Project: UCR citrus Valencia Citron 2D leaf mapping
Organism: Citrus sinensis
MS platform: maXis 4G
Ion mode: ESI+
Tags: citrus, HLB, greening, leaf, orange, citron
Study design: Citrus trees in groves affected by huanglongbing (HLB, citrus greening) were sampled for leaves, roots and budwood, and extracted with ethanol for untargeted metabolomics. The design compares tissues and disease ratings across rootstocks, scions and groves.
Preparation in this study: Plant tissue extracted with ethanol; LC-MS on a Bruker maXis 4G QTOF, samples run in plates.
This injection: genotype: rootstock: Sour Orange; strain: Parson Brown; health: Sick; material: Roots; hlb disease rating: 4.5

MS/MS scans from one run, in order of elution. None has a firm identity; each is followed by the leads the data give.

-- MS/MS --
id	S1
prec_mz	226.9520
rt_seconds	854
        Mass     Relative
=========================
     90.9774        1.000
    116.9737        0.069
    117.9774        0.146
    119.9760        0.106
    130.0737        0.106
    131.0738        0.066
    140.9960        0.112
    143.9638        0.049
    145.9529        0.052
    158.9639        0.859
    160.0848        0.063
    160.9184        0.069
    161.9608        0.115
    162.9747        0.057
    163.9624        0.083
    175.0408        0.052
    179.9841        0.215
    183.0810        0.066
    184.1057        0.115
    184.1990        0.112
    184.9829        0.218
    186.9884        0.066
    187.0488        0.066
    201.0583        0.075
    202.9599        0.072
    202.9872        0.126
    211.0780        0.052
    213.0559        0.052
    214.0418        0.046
Reads as inorganic or metal-containing ion. A better scan would help confirm this. (p = 0.78)

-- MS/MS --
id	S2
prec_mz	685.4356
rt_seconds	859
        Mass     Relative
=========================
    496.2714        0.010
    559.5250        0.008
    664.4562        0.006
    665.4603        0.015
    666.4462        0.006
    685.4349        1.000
Best ion formula, uncertain: C42H63NaO4P+. Another ion of the same compound would help confirm this.

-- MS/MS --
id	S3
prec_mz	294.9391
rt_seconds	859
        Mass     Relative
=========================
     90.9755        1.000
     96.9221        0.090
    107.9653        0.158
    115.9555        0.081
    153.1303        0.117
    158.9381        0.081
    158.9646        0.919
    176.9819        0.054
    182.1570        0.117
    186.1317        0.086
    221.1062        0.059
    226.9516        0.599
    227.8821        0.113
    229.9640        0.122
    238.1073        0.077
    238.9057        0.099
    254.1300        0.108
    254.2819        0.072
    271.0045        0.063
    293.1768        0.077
Likely salt cluster ion: C4O4F6Na3+. (p = 0.97)

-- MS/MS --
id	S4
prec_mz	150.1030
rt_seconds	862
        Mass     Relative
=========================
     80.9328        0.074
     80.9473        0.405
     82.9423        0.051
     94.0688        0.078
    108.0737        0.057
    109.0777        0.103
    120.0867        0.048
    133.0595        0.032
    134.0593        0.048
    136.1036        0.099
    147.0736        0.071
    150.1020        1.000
Best ion formula, uncertain: C8H12N3+. A better scan would help confirm this.

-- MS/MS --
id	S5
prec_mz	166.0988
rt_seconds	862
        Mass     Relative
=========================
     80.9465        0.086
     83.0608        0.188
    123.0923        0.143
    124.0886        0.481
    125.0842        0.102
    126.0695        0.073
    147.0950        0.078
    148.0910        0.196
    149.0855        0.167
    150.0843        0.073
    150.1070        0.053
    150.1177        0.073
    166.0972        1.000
Best ion formula, uncertain: C8H12N3O+. A better scan would help confirm this.

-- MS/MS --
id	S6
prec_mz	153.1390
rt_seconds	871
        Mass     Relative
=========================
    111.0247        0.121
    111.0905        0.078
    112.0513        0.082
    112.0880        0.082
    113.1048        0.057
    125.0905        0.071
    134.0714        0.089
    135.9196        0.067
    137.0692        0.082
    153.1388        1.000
The ion is C9H17N2+. A better scan would help confirm this.

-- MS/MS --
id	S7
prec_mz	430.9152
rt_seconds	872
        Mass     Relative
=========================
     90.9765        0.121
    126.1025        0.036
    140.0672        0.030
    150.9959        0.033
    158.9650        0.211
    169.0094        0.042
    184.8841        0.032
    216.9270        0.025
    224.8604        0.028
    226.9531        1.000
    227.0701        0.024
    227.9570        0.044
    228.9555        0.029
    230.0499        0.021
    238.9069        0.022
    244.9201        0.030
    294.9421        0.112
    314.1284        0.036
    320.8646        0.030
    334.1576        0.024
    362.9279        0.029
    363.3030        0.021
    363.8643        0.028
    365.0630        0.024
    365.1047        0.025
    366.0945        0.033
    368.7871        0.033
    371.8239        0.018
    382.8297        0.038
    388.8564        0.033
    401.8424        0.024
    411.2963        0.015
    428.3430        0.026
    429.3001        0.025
Reads as inorganic or metal-containing ion. (p = 0.80)

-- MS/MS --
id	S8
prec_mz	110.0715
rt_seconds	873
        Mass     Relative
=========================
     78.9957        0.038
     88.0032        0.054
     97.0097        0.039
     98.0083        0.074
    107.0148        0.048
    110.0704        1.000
Best ion formula, uncertain: C5H8N3+. A better scan would help confirm this.
